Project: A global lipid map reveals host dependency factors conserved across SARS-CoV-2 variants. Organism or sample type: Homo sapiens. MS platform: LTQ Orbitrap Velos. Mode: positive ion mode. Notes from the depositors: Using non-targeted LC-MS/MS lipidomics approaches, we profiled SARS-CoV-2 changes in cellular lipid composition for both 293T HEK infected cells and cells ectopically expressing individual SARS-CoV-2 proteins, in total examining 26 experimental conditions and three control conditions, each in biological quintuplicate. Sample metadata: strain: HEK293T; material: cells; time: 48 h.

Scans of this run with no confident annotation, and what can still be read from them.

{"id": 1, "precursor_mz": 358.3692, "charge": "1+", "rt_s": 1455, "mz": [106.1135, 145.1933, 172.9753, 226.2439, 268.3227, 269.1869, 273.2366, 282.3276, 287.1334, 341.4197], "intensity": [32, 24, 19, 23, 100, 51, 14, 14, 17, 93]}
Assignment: Ion formula probably C22H48NO2+.

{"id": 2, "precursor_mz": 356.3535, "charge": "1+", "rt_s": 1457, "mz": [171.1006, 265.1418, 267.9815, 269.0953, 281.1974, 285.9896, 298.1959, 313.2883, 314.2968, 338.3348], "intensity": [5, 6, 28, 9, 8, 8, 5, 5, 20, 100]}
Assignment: Ion formula probably C22H46NO2+. Some main peaks are unassigned, so the spectrum may be mixed.

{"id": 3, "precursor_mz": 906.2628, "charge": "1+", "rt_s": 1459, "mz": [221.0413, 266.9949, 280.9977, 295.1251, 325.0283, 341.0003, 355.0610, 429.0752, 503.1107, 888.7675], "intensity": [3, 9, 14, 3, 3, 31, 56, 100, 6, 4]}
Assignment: Likely siloxane background ion. This scan alone may not settle the call. (p = 0.93)

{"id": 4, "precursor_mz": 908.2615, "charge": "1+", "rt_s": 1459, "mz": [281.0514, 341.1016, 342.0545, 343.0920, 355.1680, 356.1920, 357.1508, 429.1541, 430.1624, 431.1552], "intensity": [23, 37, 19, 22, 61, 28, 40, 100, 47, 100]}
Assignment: Likely siloxane background ion. This scan alone may not settle the call. (p = 0.93)

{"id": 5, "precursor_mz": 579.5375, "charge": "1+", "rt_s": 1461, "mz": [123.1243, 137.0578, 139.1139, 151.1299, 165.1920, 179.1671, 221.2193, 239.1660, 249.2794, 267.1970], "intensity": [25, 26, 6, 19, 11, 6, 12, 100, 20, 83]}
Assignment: Ion formula probably C37H71O4+.
Assigned peaks: 267.1970 C16H27O3+; 239.1660 C14H23O3+

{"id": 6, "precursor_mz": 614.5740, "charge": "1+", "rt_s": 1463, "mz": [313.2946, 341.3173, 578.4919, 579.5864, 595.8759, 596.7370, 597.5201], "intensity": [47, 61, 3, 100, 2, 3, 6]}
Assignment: Ion formula probably C37H76NO5+. This scan alone may not settle the call. Some main peaks are unassigned, so the spectrum may be mixed.

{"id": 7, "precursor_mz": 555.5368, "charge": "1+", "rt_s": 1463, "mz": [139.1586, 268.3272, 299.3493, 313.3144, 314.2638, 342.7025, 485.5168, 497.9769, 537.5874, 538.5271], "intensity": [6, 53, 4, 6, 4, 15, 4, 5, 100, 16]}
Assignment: Ion formula probably C35H71O4+. Another ion of the same compound would help confirm this. Some main peaks are unassigned, so the spectrum may be mixed.

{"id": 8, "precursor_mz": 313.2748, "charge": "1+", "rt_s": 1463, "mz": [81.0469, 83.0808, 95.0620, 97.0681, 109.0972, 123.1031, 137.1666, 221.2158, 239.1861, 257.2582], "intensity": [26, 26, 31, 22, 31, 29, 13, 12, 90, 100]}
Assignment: Ion formula probably C19H37O3+. This scan alone may not settle the call. Some main peaks are unassigned, so the spectrum may be mixed.

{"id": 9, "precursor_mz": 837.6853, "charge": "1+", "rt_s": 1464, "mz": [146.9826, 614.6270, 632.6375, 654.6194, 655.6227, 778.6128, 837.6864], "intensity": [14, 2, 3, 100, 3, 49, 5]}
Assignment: Likely the lipid SM 42:1;O2 (C47H95N2O6P, [M+Na]+). (p = 0.83).
Assigned peaks: 837.6864 C47H95N2NaO6P+ precursor; 778.6128 C44H86NNaO6P+ (C3H9N lost); 146.9826 C2H5NaO4P+

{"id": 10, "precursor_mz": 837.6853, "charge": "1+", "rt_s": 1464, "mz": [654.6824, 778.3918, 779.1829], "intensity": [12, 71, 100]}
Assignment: Ion formula C47H95N2NaO6P+; adduct and structure open. This scan alone may not settle the call. Some main peaks are unassigned, so the spectrum may be mixed.

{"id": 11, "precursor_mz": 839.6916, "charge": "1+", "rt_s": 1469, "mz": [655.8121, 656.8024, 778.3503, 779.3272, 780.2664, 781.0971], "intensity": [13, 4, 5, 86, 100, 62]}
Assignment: Ion formula probably C47H95N2NaO6P+. The selected precursor is its M+2 isotope peak.

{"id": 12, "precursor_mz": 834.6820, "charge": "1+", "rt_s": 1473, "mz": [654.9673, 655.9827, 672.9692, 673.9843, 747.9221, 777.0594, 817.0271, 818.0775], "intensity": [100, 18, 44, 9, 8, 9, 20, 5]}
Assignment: Ion formula C48H93NNaO8+; adduct and structure open. Another ion of the same compound would help confirm this.

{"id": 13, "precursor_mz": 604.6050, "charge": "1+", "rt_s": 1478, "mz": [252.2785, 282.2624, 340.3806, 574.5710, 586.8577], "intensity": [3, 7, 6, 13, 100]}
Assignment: Ion formula C40H78NO2+; adduct and structure open. This scan alone may not settle the call. Some main peaks are unassigned, so the spectrum may be mixed.

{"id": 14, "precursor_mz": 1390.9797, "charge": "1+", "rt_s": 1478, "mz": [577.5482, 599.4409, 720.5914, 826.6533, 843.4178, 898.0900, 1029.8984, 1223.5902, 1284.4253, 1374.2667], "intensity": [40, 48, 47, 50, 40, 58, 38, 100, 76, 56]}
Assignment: Ion formula probably C75H142NO17P2+. This scan alone may not settle the call.

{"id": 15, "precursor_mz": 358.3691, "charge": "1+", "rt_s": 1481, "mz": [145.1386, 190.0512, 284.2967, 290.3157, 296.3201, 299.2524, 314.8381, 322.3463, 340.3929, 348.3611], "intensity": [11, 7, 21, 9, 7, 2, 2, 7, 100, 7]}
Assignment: Ion formula C22H48NO2+; adduct and structure open. Some main peaks are unassigned, so the spectrum may be mixed.

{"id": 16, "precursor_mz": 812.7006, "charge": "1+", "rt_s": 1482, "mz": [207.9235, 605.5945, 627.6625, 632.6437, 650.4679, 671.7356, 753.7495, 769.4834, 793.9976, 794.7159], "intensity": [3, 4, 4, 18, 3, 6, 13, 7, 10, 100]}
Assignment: Ion formula probably C48H94NO8+. Some main peaks are unassigned, so the spectrum may be mixed.

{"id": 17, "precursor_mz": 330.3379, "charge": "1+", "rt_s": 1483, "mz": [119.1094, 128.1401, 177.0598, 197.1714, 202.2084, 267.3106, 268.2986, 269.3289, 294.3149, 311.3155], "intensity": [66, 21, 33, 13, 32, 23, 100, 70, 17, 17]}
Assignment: Ion formula probably C20H44NO2+.

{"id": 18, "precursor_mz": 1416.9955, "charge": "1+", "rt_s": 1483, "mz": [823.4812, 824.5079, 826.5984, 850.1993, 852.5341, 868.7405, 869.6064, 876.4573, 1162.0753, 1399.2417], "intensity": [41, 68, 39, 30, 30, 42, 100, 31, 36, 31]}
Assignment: Ion formula probably C77H144NO17P2+. This scan alone may not settle the call.

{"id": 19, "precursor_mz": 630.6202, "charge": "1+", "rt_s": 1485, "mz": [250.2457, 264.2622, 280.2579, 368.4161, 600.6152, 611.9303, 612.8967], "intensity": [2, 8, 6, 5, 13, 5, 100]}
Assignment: Likely inorganic or metal-containing ion. (p = 0.80)

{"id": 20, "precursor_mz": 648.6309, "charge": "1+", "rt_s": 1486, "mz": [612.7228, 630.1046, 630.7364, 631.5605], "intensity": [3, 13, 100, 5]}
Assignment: Ion formula probably C42H82NO3+. This scan alone may not settle the call. Some main peaks are unassigned, so the spectrum may be mixed.

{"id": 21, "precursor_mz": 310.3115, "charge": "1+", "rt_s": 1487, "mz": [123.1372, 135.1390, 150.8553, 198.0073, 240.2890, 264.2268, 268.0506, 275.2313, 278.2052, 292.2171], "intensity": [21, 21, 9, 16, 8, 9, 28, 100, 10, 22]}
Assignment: Ion formula probably C20H40NO+. This scan alone may not settle the call. Some main peaks are unassigned, so the spectrum may be mixed.

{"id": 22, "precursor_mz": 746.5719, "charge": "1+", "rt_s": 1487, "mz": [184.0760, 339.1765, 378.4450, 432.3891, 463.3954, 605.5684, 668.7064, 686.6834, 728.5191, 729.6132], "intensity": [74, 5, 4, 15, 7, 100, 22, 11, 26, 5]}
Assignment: Likely formula C41H80NO8P ([M+H]+, ion C41H81NO8P+). Likely class: Glycerophospholipids. (p = 0.84).
Assigned peaks: 184.0760 C12H10NO+

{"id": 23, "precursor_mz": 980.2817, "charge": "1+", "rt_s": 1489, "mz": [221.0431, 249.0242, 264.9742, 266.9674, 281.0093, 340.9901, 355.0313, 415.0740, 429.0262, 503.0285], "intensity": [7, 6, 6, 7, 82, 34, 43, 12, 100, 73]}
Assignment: Likely siloxane background ion. This scan alone may not settle the call. (p = 0.93)

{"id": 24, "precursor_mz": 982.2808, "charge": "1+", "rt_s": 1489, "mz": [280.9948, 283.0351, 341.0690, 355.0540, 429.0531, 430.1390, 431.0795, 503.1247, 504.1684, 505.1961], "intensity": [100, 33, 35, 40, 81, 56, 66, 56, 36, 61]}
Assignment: Likely siloxane background ion. This scan alone may not settle the call. (p = 0.93)

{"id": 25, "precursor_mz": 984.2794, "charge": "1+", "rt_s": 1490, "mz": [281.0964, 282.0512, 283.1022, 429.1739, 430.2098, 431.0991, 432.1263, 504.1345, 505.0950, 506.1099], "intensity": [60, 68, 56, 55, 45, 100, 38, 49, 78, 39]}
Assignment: Likely siloxane background ion. This scan alone may not settle the call. (p = 0.93)

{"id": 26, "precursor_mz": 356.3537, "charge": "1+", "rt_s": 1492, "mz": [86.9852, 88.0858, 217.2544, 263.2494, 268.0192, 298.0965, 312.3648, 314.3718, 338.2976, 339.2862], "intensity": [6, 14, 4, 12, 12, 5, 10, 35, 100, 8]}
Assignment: Ion formula probably C22H46NO2+. Some main peaks are unassigned, so the spectrum may be mixed.

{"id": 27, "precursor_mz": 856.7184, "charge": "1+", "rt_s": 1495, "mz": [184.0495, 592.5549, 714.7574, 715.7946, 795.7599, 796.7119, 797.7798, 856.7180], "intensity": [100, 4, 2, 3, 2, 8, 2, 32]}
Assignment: Ion formula probably C50H99NO7P+. This scan alone may not settle the call. (p = 0.72)

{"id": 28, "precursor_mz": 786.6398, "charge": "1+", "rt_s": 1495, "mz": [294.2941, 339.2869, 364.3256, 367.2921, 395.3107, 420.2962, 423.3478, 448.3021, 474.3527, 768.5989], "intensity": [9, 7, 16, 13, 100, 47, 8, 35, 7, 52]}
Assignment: Ion formula probably C45H89NO7P+.

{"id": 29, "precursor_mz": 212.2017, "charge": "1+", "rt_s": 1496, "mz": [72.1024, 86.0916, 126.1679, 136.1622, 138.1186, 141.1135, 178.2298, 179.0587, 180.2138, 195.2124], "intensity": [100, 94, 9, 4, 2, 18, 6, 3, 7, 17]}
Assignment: Ion formula probably C13H26NO+. This scan alone may not settle the call. Some main peaks are unassigned, so the spectrum may be mixed.

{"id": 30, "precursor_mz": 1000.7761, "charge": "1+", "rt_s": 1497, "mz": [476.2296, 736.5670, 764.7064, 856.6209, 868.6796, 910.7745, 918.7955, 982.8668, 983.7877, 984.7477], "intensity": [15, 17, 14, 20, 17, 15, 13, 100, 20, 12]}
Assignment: Ion formula probably C60H107NO8P+. This scan alone may not settle the call.
